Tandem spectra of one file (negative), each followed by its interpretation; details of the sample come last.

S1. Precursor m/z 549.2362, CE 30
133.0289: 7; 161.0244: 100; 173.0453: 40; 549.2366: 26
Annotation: Tentative composition C28H37O11-. This scan alone may not settle the call. (p = 0.74). Retention 4.5 min.
Peak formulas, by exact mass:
133.0289 C8H5O2-
161.0244 C9H5O3-
173.0453 C7H9O5-
549.2366 precursor

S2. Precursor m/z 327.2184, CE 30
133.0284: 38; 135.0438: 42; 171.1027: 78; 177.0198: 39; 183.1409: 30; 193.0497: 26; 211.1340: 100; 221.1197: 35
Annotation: Ion C18H31O5-, likely [M-H]- of C18H32O5; structure open. Likely class: Fatty Acyls. This scan alone may not settle the call. (p = 0.84). Retention 4.5 min.
Peak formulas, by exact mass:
133.0284 C8H5O2-
171.1027 C9H15O3-
211.1340 C12H19O3-

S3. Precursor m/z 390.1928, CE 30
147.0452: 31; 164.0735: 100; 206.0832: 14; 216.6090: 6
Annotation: Tentative composition C21H28NO6-. This scan alone may not settle the call. Some main peaks are unassigned, so the spectrum may be mixed. Retention 4.5 min.

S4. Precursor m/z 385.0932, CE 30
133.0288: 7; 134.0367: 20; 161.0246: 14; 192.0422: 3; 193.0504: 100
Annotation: Ion C20H17O8-, likely [M-H]- of C20H18O8; structure open. (p = 0.86). Retention 4.5 min.
Peak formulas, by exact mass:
133.0288 C8H5O2-
134.0367 C8H6O2-•
161.0246 C9H5O3-
193.0504 C10H9O4-
Chance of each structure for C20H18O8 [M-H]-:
COC(=O)C=Cc1ccc2c(c1)OC(C(=O)OC)C(c1ccc(O)c(O)c1)O2, p=17%
COC(=O)C=Cc1ccc2c(c1)OC(c1ccc(O)c(O)c1)C(C(=O)OC)O2, p=5%
none of these, p=78%

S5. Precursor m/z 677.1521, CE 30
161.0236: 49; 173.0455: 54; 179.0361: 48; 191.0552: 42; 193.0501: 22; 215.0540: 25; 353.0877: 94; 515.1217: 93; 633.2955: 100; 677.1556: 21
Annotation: Ion formula C34H29O15-; adduct and structure open. Retention 4.6 min.

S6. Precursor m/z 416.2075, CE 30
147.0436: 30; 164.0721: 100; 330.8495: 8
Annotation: Ion formula C23H30NO6-; adduct and structure open. (p = 0.94). Retention 4.6 min.
Peak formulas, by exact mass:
164.0721 C9H10NO2-

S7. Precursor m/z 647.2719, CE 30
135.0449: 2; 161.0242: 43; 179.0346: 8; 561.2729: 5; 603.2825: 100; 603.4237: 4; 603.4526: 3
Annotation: Ion C33H43O13-, likely [M-H]- of C33H44O13; structure open. Retention 4.6 min.

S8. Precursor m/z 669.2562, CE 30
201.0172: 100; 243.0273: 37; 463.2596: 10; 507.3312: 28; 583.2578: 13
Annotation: Tentative composition C33H42NaO13-. This ion alone may not settle the call. (p = 0.71). Retention 4.6 min.
Peak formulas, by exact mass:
201.0172 C9H6NaO4-
243.0273 C11H8NaO5-

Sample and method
Organism or sample type: Ipomoea batatas
MS platform: Shimadzu LCMS-9030
Method: reversed-phase C18, negative mode, Shimadzu LCMS-9030 qTOF
Material: leaves
Strain: Jane
Extract: 80% methanol
Sample: chromatography: Reversed phase; Shim pack Velox C18 (100 x 2.1 mm, 2.7 um)
Dataset: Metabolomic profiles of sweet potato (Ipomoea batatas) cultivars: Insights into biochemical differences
